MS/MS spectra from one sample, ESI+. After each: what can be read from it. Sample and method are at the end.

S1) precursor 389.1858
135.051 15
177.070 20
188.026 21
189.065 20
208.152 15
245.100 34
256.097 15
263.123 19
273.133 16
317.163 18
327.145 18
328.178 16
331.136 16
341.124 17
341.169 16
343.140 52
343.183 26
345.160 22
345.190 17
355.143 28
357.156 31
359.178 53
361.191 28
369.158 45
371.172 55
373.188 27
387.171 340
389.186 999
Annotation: Candidate ion formulas, none certain: C24H25N2O3+ (score 0.53, explains 40%); C16H29N4O5S+ (score 0.18, explains 50%). The first would be C24H24N2O3 as [M+H]+. Assuming C24H25N2O3+: fragments: 361.191 C23H25N2O2+, 355.143 C23H19N2O2+, 345.160 C22H21N2O2+, 256.097 C15H14NO3+, 189.065 C10H9N2O2+, 177.070 C14H9+. tR 108 s.

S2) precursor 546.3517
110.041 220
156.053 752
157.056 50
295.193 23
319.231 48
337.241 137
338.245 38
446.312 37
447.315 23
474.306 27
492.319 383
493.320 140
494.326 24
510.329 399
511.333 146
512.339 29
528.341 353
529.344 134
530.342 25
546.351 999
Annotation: Neutral losses: H2O to 528.341, 2 H2O to 510.329, 3 H2O to 492.319. tR 118 s.

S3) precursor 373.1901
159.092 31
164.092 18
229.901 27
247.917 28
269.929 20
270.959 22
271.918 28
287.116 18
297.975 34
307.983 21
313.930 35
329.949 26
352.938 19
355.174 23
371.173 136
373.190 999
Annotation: Tentative composition C24H25N2O2+. This scan alone may not settle the call. tR 117 s.

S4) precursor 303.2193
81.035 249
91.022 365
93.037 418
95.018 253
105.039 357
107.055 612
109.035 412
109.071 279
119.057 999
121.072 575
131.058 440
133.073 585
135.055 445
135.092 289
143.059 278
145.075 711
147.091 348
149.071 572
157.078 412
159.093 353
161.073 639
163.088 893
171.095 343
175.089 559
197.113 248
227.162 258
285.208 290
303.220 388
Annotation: Neutral losses: H2O to 285.208. Low-mass fragments fit 147.091 C9H11N2+, 135.092 C8H11N2+. tR 91 s.

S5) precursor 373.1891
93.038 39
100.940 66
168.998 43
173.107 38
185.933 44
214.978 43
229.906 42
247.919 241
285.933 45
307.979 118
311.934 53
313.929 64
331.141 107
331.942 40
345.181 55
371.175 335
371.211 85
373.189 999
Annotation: Neutral losses: C3H6 to 331.141. Low-mass fragments fit 173.107 C11H13N2+. tR 96 s.

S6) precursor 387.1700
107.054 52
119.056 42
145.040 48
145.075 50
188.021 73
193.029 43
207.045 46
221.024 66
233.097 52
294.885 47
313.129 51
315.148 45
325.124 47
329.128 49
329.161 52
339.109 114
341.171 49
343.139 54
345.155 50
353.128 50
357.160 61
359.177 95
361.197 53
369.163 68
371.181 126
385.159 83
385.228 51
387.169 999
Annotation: Tentative composition C24H23N2O3+. This scan alone may not settle the call. tR 118 s.

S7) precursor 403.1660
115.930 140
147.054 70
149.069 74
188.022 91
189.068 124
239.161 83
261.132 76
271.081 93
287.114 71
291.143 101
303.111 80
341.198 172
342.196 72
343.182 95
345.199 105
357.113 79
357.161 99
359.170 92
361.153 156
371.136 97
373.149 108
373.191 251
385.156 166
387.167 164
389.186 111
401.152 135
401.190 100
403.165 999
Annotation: Neutral losses: H2O to 385.156, CH2O2 to 357.161. tR 94 s.

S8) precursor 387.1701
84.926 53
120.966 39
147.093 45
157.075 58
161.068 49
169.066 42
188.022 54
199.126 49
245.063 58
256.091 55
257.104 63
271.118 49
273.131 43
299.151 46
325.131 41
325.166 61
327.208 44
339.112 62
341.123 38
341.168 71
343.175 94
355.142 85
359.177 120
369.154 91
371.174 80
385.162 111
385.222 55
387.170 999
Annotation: Tentative composition C24H23N2O3+. This scan alone may not settle the call. tR 116 s.

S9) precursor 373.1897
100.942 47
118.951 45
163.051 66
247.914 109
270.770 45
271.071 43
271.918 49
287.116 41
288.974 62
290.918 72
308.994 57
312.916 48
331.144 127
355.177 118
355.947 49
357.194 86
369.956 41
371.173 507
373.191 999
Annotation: Candidate ion formulas, none certain: C17H30N2O5P+ (score 0.09, explains 36%). Neutral losses: H2O to 355.177. tR 94 s.

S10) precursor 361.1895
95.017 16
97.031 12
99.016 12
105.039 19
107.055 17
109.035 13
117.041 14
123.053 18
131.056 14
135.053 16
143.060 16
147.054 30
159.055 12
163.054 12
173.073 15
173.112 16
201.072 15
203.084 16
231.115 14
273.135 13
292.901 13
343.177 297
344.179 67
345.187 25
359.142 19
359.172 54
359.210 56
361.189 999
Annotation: Tentative composition C21H26N2NaO2+. tR 97 s.

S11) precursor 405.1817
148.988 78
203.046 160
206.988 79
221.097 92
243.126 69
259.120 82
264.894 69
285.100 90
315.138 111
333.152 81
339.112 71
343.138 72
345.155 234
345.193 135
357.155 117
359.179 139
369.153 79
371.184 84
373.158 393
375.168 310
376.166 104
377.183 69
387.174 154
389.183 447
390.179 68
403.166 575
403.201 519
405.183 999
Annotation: Likely formula C24H24N2O4 ([M+H]+, ion C24H25N2O4+). tR 96 s.

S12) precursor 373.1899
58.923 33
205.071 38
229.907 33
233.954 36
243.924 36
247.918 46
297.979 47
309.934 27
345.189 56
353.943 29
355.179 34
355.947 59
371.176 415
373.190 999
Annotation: Candidate ion formulas, none certain: C15H35O6P2+ (score 0.19, explains 34%). tR 110 s.

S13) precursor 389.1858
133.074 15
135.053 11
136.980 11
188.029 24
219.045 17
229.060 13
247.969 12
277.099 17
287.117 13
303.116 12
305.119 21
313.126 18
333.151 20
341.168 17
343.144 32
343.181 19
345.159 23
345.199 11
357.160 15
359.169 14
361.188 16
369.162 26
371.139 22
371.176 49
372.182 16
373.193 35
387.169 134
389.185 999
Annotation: Neutral losses: CH4O to 357.160, C2H6O to 343.144. tR 103 s.

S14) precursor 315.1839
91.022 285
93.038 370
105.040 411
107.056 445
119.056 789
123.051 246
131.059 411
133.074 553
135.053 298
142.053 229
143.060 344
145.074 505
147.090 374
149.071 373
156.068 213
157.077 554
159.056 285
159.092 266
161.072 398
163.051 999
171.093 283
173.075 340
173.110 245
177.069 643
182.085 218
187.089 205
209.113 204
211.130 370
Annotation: Low-mass fragments fit 159.092 C10H11N2+, 143.060 C9H7N2+. tR 107 s.

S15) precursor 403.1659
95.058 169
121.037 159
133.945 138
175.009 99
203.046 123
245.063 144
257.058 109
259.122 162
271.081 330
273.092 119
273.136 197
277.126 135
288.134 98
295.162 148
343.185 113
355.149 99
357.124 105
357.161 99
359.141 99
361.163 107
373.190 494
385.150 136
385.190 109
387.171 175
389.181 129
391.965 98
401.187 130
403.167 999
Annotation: Neutral losses: CH2O2 to 357.161, C2H6O to 357.124. tR 93 s.

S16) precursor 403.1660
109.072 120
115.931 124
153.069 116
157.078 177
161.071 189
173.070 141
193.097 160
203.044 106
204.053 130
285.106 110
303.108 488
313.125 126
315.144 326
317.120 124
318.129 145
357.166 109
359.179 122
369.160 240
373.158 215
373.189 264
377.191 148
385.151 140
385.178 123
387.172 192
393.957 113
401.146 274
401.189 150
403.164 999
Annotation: Not annotated. tR 99 s.

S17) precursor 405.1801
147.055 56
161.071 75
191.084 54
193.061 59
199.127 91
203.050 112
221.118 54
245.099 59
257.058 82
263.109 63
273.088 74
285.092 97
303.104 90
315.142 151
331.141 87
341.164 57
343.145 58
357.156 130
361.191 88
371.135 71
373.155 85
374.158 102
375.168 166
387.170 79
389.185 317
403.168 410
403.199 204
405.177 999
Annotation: Neutral losses: H2O to 387.170, CH2O to 375.168, CH2O2 + H2O to 341.164. tR 98 s.

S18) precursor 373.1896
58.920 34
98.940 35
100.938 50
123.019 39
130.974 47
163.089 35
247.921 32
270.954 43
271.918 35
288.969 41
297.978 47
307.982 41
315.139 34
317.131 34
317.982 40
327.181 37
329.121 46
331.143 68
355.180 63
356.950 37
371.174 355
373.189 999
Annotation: Neutral losses: C3H6 to 331.143. Low-mass fragments fit 123.019 C5H3N2O2+. tR 97 s.

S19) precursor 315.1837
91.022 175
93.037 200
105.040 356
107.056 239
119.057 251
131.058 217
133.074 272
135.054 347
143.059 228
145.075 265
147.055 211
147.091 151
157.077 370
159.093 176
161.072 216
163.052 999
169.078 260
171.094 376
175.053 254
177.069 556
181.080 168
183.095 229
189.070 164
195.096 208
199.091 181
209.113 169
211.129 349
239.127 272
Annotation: Low-mass fragments fit 147.091 C9H11N2+, 145.075 C9H9N2+. tR 104 s.

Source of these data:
Mass spectrometer: maXis
Run type: standard
Method: C18 reverse phase, ESI positive, maXis
Extract: dichloromethane-methanol (1:1)
Material: cembrane diterpene reference compounds
Dataset: Sarcophyton coral samples from Palau
Accession: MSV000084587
